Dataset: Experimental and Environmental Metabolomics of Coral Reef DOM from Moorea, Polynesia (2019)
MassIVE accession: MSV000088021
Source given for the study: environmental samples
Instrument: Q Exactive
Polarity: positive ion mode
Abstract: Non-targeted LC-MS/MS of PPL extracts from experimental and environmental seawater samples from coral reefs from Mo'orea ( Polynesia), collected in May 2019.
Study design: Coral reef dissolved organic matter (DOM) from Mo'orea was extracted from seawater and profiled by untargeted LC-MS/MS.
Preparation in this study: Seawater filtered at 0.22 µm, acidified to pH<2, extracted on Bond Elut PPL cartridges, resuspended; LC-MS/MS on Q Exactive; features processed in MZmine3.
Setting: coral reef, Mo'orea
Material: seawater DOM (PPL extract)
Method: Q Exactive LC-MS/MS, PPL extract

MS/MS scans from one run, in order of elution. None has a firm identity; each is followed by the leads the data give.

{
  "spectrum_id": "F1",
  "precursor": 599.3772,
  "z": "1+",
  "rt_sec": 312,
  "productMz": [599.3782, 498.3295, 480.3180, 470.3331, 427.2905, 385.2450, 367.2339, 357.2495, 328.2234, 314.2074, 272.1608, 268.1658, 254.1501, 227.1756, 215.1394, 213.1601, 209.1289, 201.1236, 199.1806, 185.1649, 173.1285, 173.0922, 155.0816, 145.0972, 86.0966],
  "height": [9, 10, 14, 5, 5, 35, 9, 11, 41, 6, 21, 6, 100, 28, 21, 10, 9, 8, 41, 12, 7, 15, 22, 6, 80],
  "label": ["C28H51N6O8+ precursor", "C24H44N5O6+", "C24H42N5O5+", "C23H44N5O5+", "C21H39N4O5+", "C18H33N4O5+", "", "C17H33N4O4+", "C16H30N3O4+", "C15H28N3O4+", "C12H22N3O4+", "C13H22N3O3+", "C12H20N3O3+", "C12H23N2O2+", "C10H19N2O3+", "C11H21N2O2+", "C11H17N2O2+", "C9H17N2O3+", "C11H23N2O+", "C10H21N2O+", "C8H17N2O2+", "C7H13N2O3+", "C7H11N2O2+", "C6H13N2O2+", "C5H12N+"]
}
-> C28H51N6O8+; most likely C28H50N6O8 as [M+H]+. No structure assigned.

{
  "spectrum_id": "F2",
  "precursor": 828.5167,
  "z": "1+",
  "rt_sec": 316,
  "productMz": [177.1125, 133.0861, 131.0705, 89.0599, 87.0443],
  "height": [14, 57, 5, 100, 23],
  "label": ["C8H17O4+", "C6H13O3+", "C6H11O3+", "C4H9O2+", "C4H7O2+"]
}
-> [M+NH4]+ of C36H74O19; best candidate, uncertain: OCCOCCOCCOCCOCCOCCOCCOCCOCCOCCOCCOCCOCCOCCOCCOCCOCCOCCO. Class: Organooxygen compounds.
Chance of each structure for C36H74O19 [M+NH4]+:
OCCOCCOCCOCCOCCOCCOCCOCCOCCOCCOCCOCCOCCOCCOCCOCCOCCOCCO, p=0.70
not listed, p=0.30

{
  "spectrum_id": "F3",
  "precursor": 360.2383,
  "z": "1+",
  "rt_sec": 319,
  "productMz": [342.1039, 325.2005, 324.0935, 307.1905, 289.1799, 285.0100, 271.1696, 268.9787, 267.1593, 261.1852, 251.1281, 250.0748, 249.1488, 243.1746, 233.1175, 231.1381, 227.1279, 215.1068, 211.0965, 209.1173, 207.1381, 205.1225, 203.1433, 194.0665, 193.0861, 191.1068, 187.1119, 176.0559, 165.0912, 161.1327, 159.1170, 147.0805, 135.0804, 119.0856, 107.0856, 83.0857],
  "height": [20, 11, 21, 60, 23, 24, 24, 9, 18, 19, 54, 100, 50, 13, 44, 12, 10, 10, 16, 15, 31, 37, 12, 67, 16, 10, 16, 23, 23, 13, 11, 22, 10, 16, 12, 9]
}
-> Likely calcium adduct ion: CaC13H37N4O3Na+.

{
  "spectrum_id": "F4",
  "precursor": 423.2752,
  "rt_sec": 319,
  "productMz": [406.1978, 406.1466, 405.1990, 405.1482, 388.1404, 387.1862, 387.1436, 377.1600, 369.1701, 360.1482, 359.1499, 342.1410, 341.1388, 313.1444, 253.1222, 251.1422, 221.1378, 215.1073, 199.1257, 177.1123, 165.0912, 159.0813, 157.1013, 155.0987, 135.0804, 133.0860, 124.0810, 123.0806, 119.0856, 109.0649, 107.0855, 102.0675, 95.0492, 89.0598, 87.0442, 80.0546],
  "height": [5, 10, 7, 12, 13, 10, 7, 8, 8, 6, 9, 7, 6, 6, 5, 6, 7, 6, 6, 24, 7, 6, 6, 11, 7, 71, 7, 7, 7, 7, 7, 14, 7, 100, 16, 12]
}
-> Candidate ion formulas, none certain: C24H39O6+ 0.17. Fragments with one fitting formula: 165.0912 C10H13O2+, 157.1013 C12H13+, 135.0804 C9H11O+, 133.0860 C6H13O3+, 123.0806 C8H11O+, 119.0856 C9H11+, 109.0649 C7H9O+, 107.0855 C8H11+, 95.0492 C6H7O+, 89.0598 C4H9O2+, 87.0442 C4H7O2+. Possible markers: 133.0860 (polyethylene glycol unit), 89.0598 (polyethylene glycol unit).

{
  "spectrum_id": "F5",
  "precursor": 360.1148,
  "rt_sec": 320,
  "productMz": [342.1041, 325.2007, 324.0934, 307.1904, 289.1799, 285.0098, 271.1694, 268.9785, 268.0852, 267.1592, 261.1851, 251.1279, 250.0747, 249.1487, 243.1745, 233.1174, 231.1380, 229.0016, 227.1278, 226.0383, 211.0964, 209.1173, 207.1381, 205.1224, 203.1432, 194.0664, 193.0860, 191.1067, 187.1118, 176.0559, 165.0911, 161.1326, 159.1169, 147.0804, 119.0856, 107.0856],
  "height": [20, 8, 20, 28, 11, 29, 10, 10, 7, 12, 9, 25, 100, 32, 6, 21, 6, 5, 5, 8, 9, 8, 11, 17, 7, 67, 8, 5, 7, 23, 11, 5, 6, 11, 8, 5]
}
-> Likely calcium adduct ion: CaC14H26NO5S+.

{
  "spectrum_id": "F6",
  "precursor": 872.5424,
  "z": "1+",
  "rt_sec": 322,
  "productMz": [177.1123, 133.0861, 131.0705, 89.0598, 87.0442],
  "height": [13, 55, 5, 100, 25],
  "label": ["C8H17O4+ (piece *CCOCCOCCOCCO)", "C6H13O3+ (piece *CCOCCOCCO)", "C6H11O3+", "C4H9O2+ (piece *CCOCCO)", "C4H7O2+"]
}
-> Likely OCCOCCOCCOCCOCCOCCOCCOCCOCCOCCOCCOCCOCCOCCOCCOCCOCCOCCOCCO (C38H78O20, [M+NH4]+). Class: Organooxygen compounds.
Chance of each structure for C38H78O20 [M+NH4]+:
OCCOCCOCCOCCOCCOCCOCCOCCOCCOCCOCCOCCOCCOCCOCCOCCOCCOCCOCCO, p=0.73
not listed, p=0.27

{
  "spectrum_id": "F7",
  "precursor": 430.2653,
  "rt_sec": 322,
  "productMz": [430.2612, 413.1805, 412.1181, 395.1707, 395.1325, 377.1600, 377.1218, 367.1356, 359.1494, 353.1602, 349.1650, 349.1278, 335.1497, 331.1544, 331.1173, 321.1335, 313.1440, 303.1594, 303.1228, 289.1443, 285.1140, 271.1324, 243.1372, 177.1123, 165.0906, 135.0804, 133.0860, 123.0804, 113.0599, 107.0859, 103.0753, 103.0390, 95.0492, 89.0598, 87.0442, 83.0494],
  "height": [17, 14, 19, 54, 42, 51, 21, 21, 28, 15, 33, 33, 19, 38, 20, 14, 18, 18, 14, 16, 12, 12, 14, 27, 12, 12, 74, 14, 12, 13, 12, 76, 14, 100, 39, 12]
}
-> The ion is C18H40NO10+. A better scan would help confirm this. Some main peaks are unassigned, so the spectrum may be mixed.

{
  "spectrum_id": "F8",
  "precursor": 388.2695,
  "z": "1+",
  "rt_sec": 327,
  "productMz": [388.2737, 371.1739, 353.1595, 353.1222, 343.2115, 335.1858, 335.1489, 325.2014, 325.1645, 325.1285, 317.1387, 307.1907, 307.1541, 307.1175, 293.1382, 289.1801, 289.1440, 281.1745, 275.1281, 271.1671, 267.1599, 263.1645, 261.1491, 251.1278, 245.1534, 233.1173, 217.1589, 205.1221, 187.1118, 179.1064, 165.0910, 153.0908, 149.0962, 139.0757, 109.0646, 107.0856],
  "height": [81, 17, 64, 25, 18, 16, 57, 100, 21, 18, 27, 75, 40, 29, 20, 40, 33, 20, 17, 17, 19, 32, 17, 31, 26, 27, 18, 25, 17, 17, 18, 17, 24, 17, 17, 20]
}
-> Precursor loses C2H7N to 343.2115. Fragments with one fitting formula: 149.0962 C10H13O+, 139.0757 C8H11O2+, 109.0646 C7H9O+, 107.0856 C8H11+.

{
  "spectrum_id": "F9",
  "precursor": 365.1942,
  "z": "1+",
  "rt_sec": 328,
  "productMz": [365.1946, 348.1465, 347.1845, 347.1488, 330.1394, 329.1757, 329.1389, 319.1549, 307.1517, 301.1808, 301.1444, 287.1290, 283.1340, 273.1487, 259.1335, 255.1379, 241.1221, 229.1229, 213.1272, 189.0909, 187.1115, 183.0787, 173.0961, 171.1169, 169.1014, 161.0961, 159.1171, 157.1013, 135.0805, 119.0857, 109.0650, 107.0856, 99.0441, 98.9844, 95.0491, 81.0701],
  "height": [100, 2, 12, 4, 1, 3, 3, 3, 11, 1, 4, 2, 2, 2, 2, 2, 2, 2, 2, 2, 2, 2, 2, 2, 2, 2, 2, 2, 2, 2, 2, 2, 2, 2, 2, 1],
  "label": ["C18H30NaO6+ precursor", "", "", "", "", "", "", "", "C15H24NaO5+ (loss of C3H6O)", "", "", "", "", "C17H21O3+ (loss of CH9NaO3)", "C16H19O3+", "C17H19O2+", "C16H17O2+", "C15H17O2+", "C15H17O+", "C12H13O2+", "C13H15O+", "", "C12H13O+", "C13H15+", "C13H13+", "C11H13O+", "C12H15+", "C12H13+", "C9H11O+", "C9H11+", "C7H9O+", "C8H11+", "C5H7O2+", "", "C6H7O+", "C6H9+"]
}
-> C18H30NaO6+; most likely C18H30O6 as [M+Na]+. No structure assigned. A better scan would help confirm this.

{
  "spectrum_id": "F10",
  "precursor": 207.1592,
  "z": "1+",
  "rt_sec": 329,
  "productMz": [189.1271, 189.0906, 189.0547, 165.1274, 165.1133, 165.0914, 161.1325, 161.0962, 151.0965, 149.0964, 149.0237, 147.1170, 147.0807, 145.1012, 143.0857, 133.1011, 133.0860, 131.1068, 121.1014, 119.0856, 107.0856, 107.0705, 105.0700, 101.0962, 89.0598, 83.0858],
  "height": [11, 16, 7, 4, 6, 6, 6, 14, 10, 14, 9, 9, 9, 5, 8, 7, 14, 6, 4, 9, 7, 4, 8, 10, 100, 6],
  "label": ["", "", "", "", "", "", "", "", "C6H15O4+ (loss of C4H8)", "", "", "", "", "", "", "", "C6H13O3+ (loss of C4H10O)", "C7H15O2+ (loss of C3H8O2)", "C9H13+ (loss of CH10O4)", "C9H11+ (loss of CH12O4)", "C8H11+", "C4H11O3+", "C8H9+", "C6H13O+", "C4H9O2+", "C6H11+"]
}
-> [M+H]+ of C10H22O4; a weak lead is Triethylene glycol monobutyl ether, CCCCOCCOCCOCCO or something close to it. Class: Organooxygen compounds.

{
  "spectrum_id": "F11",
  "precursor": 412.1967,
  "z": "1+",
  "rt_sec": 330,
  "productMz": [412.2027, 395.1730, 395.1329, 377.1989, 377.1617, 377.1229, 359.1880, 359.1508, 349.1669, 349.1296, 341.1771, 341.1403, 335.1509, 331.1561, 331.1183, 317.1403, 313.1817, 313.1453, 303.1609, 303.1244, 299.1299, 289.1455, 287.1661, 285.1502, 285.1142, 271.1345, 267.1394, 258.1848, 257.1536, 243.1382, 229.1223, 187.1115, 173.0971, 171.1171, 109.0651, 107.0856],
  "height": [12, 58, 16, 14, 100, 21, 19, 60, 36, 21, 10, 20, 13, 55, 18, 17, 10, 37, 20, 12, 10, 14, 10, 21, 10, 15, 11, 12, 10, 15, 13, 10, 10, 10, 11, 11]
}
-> The ion is C20H30NO8+. A better scan would help confirm this.

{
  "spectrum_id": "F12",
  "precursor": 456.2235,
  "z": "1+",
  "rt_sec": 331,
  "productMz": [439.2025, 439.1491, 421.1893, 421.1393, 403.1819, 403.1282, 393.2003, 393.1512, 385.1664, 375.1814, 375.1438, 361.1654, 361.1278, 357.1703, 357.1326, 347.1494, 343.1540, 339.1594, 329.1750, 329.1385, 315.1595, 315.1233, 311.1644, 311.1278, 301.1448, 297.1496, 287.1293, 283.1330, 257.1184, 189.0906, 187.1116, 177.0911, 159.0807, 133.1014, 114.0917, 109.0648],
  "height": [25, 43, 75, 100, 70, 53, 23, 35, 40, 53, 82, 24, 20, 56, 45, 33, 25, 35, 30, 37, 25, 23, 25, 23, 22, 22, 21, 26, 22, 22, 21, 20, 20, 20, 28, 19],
  "label": ["", "", "", "", "", "", "", "", "", "C21H27O6+ (loss of CH7NO3)", "C20H23O7+ (loss of C2H11NO2)", "C20H25O6+ (loss of C2H9NO3)", "C19H21O7+ (loss of C3H13NO2)", "C21H25O5+ (loss of CH9NO4)", "C20H21O6+ (loss of C2H13NO3)", "C19H23O6+", "C20H23O5+", "C21H23O4+", "C20H25O4+", "C19H21O5+", "C19H23O4+", "", "C20H23O3+", "C19H19O4+", "", "C19H21O3+", "", "", "", "C12H13O2+", "C13H15O+", "C11H13O2+", "C11H11O+", "C10H13+", "", "C7H9O+"]
}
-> The ion is C22H34NO9+.

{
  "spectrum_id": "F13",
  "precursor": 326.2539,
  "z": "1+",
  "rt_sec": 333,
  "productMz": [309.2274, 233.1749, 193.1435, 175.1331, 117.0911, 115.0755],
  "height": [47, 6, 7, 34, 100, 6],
  "label": ["C15H33O6+ (loss of NH3)", "C12H25O4+ (loss of C3H11NO2)", "C9H21O4+", "C9H19O3+", "C6H13O2+", "C6H11O2+"]
}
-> [M+NH4]+ of C15H32O6; a weak lead is PPG (5), CC(O)COC(C)COC(C)COC(C)COC(C)CO or something close to it. Class: Organooxygen compounds.
Chance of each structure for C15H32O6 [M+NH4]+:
PPG (5), CC(O)COC(C)COC(C)COC(C)COC(C)CO, p=0.33
OCCCOCCCOCCCOCCCOCCCO, p=0.22
CC(O)COCC(C)OCC(C)OCC(C)OCC(C)O (in silico), p=0.06
CC(O)COC(C)COCC(C)OCC(C)OCC(C)O, p=0.04
CC(O)COCC(C)OC(C)COCC(C)OC(C)CO, p=0.03
not listed, p=0.32

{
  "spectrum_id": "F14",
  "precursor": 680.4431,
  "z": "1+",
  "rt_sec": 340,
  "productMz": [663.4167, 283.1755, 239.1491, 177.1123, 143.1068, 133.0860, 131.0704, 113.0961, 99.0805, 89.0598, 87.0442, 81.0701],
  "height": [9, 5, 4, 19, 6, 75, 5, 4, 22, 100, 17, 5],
  "label": ["C30H63O15+ (loss of NH3)", "C12H27O7+", "C10H23O6+", "C8H17O4+", "C8H15O2+", "C6H13O3+", "C6H11O3+", "C7H13O+", "C6H11O+", "C4H9O2+", "C4H7O2+", "C6H9+"]
}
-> [M+NH4]+ of C30H62O15; a weak lead is OCCOCCOCCOCCOCCOCCOCCCCOCCOCCOCCOCCOCCOCCOCCO or something close to it. Class: Organooxygen compounds.
Chance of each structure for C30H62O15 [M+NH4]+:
CCOCCOCCOCCOCCOCCOCCOCCOCCOCCOCCOCCOCCOCCOCCO, p=0.30
OCCOCCOCCOCCOCCOCCOCCCCOCCOCCOCCOCCOCCOCCOCCO, p=0.17
not listed, p=0.53

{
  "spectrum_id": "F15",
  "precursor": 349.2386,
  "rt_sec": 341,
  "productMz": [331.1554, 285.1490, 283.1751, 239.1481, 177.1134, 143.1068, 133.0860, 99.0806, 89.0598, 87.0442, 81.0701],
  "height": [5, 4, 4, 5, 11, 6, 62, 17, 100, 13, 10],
  "label": ["", "", "", "", "", "C8H15O2+", "", "C6H11O+", "", "C4H7O2+", "C6H9+"]
}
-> Best ion formula, uncertain: C21H33O4+.

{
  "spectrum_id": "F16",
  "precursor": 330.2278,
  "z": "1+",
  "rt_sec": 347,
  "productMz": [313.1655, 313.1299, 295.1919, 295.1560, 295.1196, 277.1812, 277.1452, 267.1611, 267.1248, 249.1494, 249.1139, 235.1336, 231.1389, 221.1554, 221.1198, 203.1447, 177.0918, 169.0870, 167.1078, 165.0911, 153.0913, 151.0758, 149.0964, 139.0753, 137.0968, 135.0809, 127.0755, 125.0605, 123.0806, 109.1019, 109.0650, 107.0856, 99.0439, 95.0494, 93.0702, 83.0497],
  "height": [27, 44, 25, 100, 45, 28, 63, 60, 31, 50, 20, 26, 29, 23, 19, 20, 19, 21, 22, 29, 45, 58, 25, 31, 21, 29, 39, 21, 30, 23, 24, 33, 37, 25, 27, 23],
  "label": ["", "", "", "", "", "", "", "", "", "C15H21O3+ (loss of C2H11NO2)", "", "C14H19O3+ (loss of C3H13NO2)", "C15H19O2+ (loss of C2H13NO3)", "", "", "", "C11H13O2+", "C9H13O3+", "", "C10H13O2+", "C9H13O2+", "C9H11O2+", "C10H13O+", "C8H11O2+", "C9H13O+", "C9H11O+", "C7H11O2+", "C7H9O2+", "C8H11O+", "C8H13+", "C7H9O+", "C8H11+", "C5H7O2+", "C6H7O+", "C7H9+", "C5H7O+"]
}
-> C17H32NO5+; most likely C17H28O5 as [M+NH4]+. No structure assigned.
